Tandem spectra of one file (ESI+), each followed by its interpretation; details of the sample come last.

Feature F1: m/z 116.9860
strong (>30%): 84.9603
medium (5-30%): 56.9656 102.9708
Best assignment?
Likely inorganic or metal-containing ion.

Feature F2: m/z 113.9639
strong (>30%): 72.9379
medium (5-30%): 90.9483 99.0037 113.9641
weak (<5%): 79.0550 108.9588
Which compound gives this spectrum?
Probably not a sample metabolite as such: iron adduct ion, FeC2H4NO+.

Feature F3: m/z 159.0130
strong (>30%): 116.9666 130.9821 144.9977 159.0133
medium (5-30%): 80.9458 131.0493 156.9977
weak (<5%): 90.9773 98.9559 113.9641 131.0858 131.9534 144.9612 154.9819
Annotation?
Likely inorganic or metal-containing ion.

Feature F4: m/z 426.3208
strong (>30%): 355.2635 [C24H35O2+] 373.2737
medium (5-30%): 121.0286 [C7H5O2+] 145.1018 [C11H13+] 213.1639 [C16H21+] 221.2282 319.2428 337.2523
weak (<5%): 159.1171 [C12H15+] 171.9311 185.1319 273.8401 276.1602 409.1083
Annotation?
Tentatively cholic acid, CC(CCC(=O)O)C1CCC2C3C(O)CC4CC(O)CCC4(C)C3CC(O)C12C (C24H40O5, [M+NH4]+). Likely class: Steroids and steroid derivatives.
Candidates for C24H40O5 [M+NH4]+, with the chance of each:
  0.61 cholic acid, CC(CCC(=O)O)C1CCC2C3C(O)CC4CC(O)CCC4(C)C3CC(O)C12C
  0.04 avicholic acid, CC(CCC(=O)O)C1C(O)CC2C3C(O)CC4CC(O)CCC4(C)C3CCC21C
  0.35 none of these

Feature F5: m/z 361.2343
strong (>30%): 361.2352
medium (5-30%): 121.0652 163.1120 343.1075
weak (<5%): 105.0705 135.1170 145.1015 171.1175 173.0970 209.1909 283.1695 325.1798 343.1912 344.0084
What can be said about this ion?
By mass alone: 163.1120 C11H15O+, 145.1015 C11H13+, 135.1170 C10H15+, 121.0652 C8H9O+, 105.0705 C8H9+. Formula candidates: C20H34NaO4+, score 0.19. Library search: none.

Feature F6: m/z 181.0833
strong (>30%): 123.0420 [C5H8NaO2+] 181.0837 [C8H14NaO3+ (precursor)]
medium (5-30%): 69.0706 [C5H9+] 83.0862 [C6H11+] 84.9604 95.0861 [C7H11+] 107.0859 [C8H11+] 121.1015 123.0808 [C8H11O+] 149.0233 158.0170 159.0134 163.0391 163.1482
Best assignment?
Best ion formula, uncertain: C8H14NaO3+.
Candidates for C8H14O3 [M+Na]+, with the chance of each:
  0.27 1-hydroxypropyl 2-methylbut-2-enoate, CC=C(C)C(=O)OC(O)CC
  0.09 4-hydroxy-4-methylheptane-2,6-dione, CC(=O)CC(C)(O)CC(C)=O
  0.07 1-hydroxypropyl 3-methylbut-2-enoate, CCC(O)OC(=O)C=C(C)C
  0.06 6-hydroxy-6-methylheptane-2,4-dione, CC(=O)CC(=O)CC(C)(C)O
  0.51 none of these

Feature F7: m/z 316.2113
strong (>30%): 102.0919 [C5H12NO+] 216.1233 [C10H18NO4+] 316.2121 [C16H30NO5+ (precursor)]
medium (5-30%): 81.0706 [C6H9+] 115.0394 [C5H7O3+] 123.1171 [C9H15+] 126.1280 [C8H16N+] 159.0654 [C7H11O4+] 176.0921 [C7H14NO4+]
weak (<5%): 62.0608 [C2H8NO+] 84.0815 [C5H10N+] 85.0654 [C5H9O+] 99.0447 128.1073 [C7H14NO+]
Which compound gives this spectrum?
Tentatively COC(=O)CCC(=O)OCCN1C(C)(C)CC(O)CC1(C)C (C16H29NO5, [M+H]+). Likely class: Fatty Acyls.
Candidates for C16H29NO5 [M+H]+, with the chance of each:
  0.61 COC(=O)CCC(=O)OCCN1C(C)(C)CC(O)CC1(C)C
  0.07 C=C(CC(=O)OC)OOCCN1C(C)(C)CC(O)CC1(C)C
  0.05 COC(=O)CCC(=O)OCCN1C(C)(C)CCC(O)C1(C)C
  0.27 none of these

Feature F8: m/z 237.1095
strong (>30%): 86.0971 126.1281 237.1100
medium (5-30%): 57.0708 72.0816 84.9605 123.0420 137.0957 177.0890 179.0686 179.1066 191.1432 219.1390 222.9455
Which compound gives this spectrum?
Losses from the precursor: C2H4O2 to 177.0890. Formula: undetermined. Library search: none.

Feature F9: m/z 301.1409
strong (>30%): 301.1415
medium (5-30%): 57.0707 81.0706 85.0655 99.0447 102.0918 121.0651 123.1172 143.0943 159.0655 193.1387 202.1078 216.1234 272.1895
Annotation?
By mass alone: 159.0655 C7H11O4+, 123.1172 C9H15+, 121.0651 C8H9O+, 102.0918 C5H12NO+, 99.0447 C5H7O2+, 85.0655 C5H9O+, 81.0706 C6H9+. Formula: undetermined. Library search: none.

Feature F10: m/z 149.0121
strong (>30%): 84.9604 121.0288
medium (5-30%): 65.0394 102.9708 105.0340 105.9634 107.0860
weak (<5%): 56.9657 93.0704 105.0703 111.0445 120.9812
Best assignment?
Losses from the precursor: C2H6O to 102.9708. Formula: undetermined. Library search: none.

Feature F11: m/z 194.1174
strong (>30%): 135.0443 [C8H7O2+] 194.1178 [C11H16NO2+ (precursor)]
medium (5-30%): 58.0660 [C3H8N+] 84.9603
weak (<5%): 91.0258 95.0496 102.9706 107.0496 [C7H7O+] 120.9814
Which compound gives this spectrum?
Tentatively (4-carboxyphenyl)methyl-trimethylazanium, C[N+](C)(C)Cc1ccc(C(=O)O)cc1 (C11H16NO2, [M]+).
Candidates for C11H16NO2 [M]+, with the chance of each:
  0.53 (4-carboxyphenyl)methyl-trimethylazanium, C[N+](C)(C)Cc1ccc(C(=O)O)cc1
  0.05 (3-carboxyphenyl)methyl-trimethylazanium, C[N+](C)(C)Cc1cccc(C(=O)O)c1
  0.42 none of these

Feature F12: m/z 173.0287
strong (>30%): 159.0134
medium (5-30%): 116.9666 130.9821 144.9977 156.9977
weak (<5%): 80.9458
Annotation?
Probably not a sample metabolite as such: magnesium adduct ion, MgC4H6N4ONa+.

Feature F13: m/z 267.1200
strong (>30%): 267.1206 [C12H20NaO5+ (precursor)]
medium (5-30%): 69.0707 [C5H9+] 72.0814 95.0641 103.0992 123.0418 [C5H8NaO2+] 123.0807 [C8H11O+] 209.0785 [C9H14NaO4+] 216.0358 237.9675
What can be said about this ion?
Best ion formula, uncertain: C12H20NaO5+. This spectrum alone may not be enough to confirm it.

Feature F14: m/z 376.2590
strong (>30%): 376.2598 [C21H34N3O3+ (precursor)]
medium (5-30%): 57.0707 [C4H9+ (piece *C(C)(C)C)] 292.2021 [C16H26N3O2+ (piece *Nc1cc(NC(=O)C(C)(C)C)cc(NC(=O)C(C)(C)C)c1)] 293.1862 [C16H25N2O3+] 302.1864 [C17H24N3O2+]
weak (<5%): 58.9017 147.0920 [C9H11N2+] 159.0441 [C10H7O2+] 168.7907 187.0398 [C11H7O3+] 209.1288 [C11H17N2O2+] 218.1289 [C12H16N3O+] 275.1760 [C16H23N2O2+ (piece *c1cc(NC(=O)C(C)(C)C)cc(NC(=O)C(C)(C)C)c1)] 357.2706
Identity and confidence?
[M+H]+ of C21H33N3O3, probably CC(C)(C)C(=O)Nc1cc(NC(=O)C(C)(C)C)cc(NC(=O)C(C)(C)C)c1.
Candidates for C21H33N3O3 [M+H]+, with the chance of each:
  0.73 CC(C)(C)C(=O)Nc1cc(NC(=O)C(C)(C)C)cc(NC(=O)C(C)(C)C)c1
  0.27 none of these

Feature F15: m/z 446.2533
strong (>30%): 119.0859 [C9H11+]
medium (5-30%): 69.0342 [C4H5O+] 107.0860 [C8H11+] 135.0807 [C9H11O+]
weak (<5%): 281.1384 [C15H21O5+] 415.2127
What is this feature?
Likely formula C25H32O6 ([M+NH4]+, ion C25H36NO6+).
Candidates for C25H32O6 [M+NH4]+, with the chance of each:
  0.13 Cc1ccc(C2OC(C(O)CO)C3OC(c4ccc(C)c(C)c4)OC(C)C3O2)cc1C
  0.09 Cc1ccc(C2OC3COC(c4ccc(C(C)C)cc4)OC3C(C(O)CO)O2)cc1C
  0.05 Cc1ccc(C2OCC3OC(c4ccc(C(C)C)cc4)OC(C(O)CO)C3O2)cc1C
  0.73 none of these

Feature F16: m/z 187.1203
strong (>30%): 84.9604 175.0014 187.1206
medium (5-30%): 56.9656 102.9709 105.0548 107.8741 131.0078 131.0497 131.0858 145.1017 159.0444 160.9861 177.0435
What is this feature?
Ion formula C10H16N2Na+; adduct and structure open. Another ion of the same compound would help confirm this.

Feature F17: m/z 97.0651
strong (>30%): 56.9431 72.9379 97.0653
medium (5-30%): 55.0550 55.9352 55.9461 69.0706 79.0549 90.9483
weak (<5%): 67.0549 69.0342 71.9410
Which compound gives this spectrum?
Losses from the precursor: H2O to 79.0549, CO to 69.0706, C2H2O to 55.0550. By mass alone: 79.0549 C6H7+. Formula: undetermined. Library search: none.

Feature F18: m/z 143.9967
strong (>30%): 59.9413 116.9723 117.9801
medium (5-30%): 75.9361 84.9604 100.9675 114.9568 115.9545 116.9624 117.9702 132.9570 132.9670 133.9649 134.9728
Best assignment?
Likely inorganic or metal-containing ion.

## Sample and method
Instrument: Q Exactive
Preparation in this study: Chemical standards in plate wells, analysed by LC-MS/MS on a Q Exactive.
Method: Q Exactive, re-run after instrument repair
Run type: standard
Material: chemical standards (plate 2)
Study: MSMS-Chooser - GNPS00002 CORRECT
